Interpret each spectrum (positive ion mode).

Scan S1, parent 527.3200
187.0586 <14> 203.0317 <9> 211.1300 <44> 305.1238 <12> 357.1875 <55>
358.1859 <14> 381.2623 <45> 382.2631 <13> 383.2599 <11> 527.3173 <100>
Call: Neutral losses: C6H10O4 to 381.2623. [M+Na]+ of C26H48O9; a weak lead is Rha-C10-C10, CCCCCCCC(CC(=O)O)OC(=O)CC(CCCCCCC)OC1OC(C)C(O)C(O)C1O or something close to it. Retention time: 328 s.
Structure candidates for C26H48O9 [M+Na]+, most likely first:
  Rha-C10-C10, CCCCCCCC(CC(=O)O)OC(=O)CC(CCCCCCC)OC1OC(C)C(O)C(O)C1O (51%)
  not listed (49%)

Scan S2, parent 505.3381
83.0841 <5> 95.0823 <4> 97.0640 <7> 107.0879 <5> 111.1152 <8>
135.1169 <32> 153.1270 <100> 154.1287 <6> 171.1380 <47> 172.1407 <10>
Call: [M+H]+ of C26H48O9; probably Rha-C10-C10, CCCCCCCC(CC(=O)O)OC(=O)CC(CCCCCCC)OC1OC(C)C(O)C(O)C1O or a near isomer. Class: Fatty Acyls. Retention time: 329 s.
Structure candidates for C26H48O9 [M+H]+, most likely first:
  Rha-C10-C10, CCCCCCCC(CC(=O)O)OC(=O)CC(CCCCCCC)OC1OC(C)C(O)C(O)C1O (78%)
  not listed (22%)

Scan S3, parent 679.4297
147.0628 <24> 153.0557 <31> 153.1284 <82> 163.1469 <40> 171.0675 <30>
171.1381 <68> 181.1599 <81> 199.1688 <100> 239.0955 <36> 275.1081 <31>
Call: [M+H]+ of C34H62O13; a weak lead is CCCCCCCCCC(CC(=O)OC(CCCCCCC)CC(=O)O)OC1OC(C)C(O)C(O)C1OC1OC(C)C(O)C(O)C1O or something close to it. Class: Fatty Acyls. Retention time: 337 s.
Structure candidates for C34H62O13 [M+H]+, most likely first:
  CCCCCCCCCC(CC(=O)OC(CCCCCCC)CC(=O)O)OC1OC(C)C(O)C(O)C1OC1OC(C)C(O)C(O)C1O (18%)
  CCCCCCCCCC(CC(=O)O)OC(=O)CC(CCCCCCC)OC1OC(C)C(O)C(O)C1OC1OC(C)C(O)C(O)C1O (14%)
  not listed (68%)

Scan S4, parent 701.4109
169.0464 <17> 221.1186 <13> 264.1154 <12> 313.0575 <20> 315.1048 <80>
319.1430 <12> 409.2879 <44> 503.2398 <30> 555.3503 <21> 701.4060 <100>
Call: Neutral losses: C6H10O4 to 555.3503. C34H62NaO13+; most likely C34H62O13 as [M+Na]+. No structure assigned. Class: Fatty Acyls. This scan alone may not settle the call. Retention time: 337 s.
Structure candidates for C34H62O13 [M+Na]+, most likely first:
  CCCCCCCCCC(CC(=O)O)OC(=O)CC(CCCCCCC)OC1OC(C)C(O)C(O)C1OC1OC(C)C(O)C(O)C1O (28%)
  not listed (72%)

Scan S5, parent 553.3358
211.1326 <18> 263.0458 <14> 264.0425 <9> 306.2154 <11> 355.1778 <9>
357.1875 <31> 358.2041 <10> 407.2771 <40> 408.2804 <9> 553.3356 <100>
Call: Neutral losses: C6H10O4 to 407.2771. C28H50NaO9+; most likely C28H50O9 as [M+Na]+. No structure assigned. Class: Fatty Acyls. This scan alone may not settle the call. Retention time: 347 s.
Structure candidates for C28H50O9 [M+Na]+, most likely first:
  CCCCCCC=CCC(CC(=O)OC(CCCCCCC)CC(=O)O)OC1OC(C)C(O)C(O)C1O (18%)
  CCCCCCCC=CC(CC(=O)O)OC(=O)CC(CCCCCCC)OC1OC(C)C(O)C(O)C1O (in silico) (6%)
  not listed (76%)

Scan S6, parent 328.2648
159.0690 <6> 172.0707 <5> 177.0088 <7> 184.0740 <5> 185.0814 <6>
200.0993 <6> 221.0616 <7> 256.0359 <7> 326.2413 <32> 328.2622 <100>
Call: Best ion formula, uncertain: C22H34NO+. This scan alone may not settle the call. Retention time: 349 s.

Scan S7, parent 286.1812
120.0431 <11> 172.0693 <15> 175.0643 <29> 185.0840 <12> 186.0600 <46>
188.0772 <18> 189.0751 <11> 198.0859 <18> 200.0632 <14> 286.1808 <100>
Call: Best ion formula, uncertain: C18H24NO2+. This scan alone may not settle the call. Retention time: 350 s.

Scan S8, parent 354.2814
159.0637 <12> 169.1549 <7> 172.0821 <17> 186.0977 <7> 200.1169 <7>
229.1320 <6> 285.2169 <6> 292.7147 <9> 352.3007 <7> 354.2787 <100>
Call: Best ion formula, uncertain: C24H36NO+. This scan alone may not settle the call. Retention time: 355 s.

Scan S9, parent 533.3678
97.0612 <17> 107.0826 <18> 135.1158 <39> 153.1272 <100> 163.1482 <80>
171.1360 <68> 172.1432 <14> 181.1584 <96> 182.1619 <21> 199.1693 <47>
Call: [M+H]+ of C28H52O9; a weak lead is CCCCCCCCCC(CC(=O)OC(CCCCCCC)CC(=O)O)OC1OC(C)C(O)C(O)C1O or something close to it. Retention time: 360 s.
Structure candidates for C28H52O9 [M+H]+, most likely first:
  CCCCCCCCCC(CC(=O)OC(CCCCCCC)CC(=O)O)OC1OC(C)C(O)C(O)C1O (26%)
  CCCCCCCCCC(CC(=O)O)OC(=O)CC(CCCCCCC)OC1OC(C)C(O)C(O)C1O (18%)
  not listed (56%)

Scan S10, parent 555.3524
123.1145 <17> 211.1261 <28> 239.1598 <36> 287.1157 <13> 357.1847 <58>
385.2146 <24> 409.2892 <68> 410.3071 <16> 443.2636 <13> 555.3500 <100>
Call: Neutral losses: C6H10O4 to 409.2892. [M+Na]+ of C28H52O9; a weak lead is CCCCCCCCCC(CC(=O)O)OC(=O)CC(CCCCCCC)OC1OC(C)C(O)C(O)C1O or something close to it. This scan alone may not settle the call. Retention time: 361 s.
Structure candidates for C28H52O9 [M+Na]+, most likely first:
  CCCCCCCCCC(CC(=O)O)OC(=O)CC(CCCCCCC)OC1OC(C)C(O)C(O)C1O (34%)
  CCCCCCCCCC(CC(=O)OC(CCCCCCC)CC(=O)O)OC1OC(C)C(O)C(O)C1O (11%)
  not listed (55%)

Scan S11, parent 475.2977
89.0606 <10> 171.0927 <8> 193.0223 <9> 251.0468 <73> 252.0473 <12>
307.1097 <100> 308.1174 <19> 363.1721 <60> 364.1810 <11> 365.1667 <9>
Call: C28H44O4P+; most likely C28H43O4P as [M+H]+. No structure assigned. Class: Organic phosphoric acids and derivatives. Retention time: 370 s.
Structure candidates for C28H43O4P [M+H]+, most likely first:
  bis(2,4-ditert-butylphenyl) hydrogen phosphate, CC(C)(C)c1ccc(OP(=O)(O)Oc2ccc(C(C)(C)C)cc2C(C)(C)C)c(C(C)(C)C)c1 (30%)
  bis(2,6-ditert-butylphenyl) hydrogen phosphate, CC(C)(C)c1cccc(C(C)(C)C)c1OP(=O)(O)Oc1c(C(C)(C)C)cccc1C(C)(C)C (7%)
  CC(C)(C)CC(C)(C)c1ccc(OP(=O)(O)Oc2ccc(C(C)(C)CC(C)(C)C)cc2)cc1 (4%)
  bis(3,5-ditert-butylphenyl) hydrogen phosphate, CC(C)(C)c1cc(OP(=O)(O)Oc2cc(C(C)(C)C)cc(C(C)(C)C)c2)cc(C(C)(C)C)c1 (3%)
  not listed (56%)

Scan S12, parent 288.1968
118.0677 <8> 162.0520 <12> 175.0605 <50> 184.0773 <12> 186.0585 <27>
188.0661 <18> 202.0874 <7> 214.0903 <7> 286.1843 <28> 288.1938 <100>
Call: Best ion formula, uncertain: C18H26NO2+. Some main peaks are unassigned, so the spectrum may be mixed. Retention time: 376 s.

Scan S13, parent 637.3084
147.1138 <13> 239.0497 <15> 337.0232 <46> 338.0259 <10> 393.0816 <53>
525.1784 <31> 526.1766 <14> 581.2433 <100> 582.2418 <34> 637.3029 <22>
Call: Neutral losses: C4H8 to 581.2433. Best ion formula, uncertain: C33H51O8P2+. Retention time: 388 s.
Structure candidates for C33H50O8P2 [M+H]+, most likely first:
  CC(C)(C)c1ccc(OP2(=O)OCC3(CO2)COP(=O)(Oc2ccc(C(C)(C)C)cc2C(C)(C)C)OC3)c(C(C)(C)C)c1 (47%)
  not listed (53%)

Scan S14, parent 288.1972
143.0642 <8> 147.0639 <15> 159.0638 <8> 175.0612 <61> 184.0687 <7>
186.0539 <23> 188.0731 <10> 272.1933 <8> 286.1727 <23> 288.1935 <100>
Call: Ion formula C18H26NO2+; adduct and structure open. This scan alone may not settle the call. Retention time: 403 s.

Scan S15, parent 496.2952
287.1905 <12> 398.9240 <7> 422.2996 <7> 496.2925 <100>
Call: C28H44NNaO3P+; most likely C28H44NO3P as [M+Na]+. No structure assigned. This ion alone may not settle the call. Retention time: 406 s.

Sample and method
Organism: Pseudomonas aeruginosa
Mass spectrometer: microTOF LC
Sample: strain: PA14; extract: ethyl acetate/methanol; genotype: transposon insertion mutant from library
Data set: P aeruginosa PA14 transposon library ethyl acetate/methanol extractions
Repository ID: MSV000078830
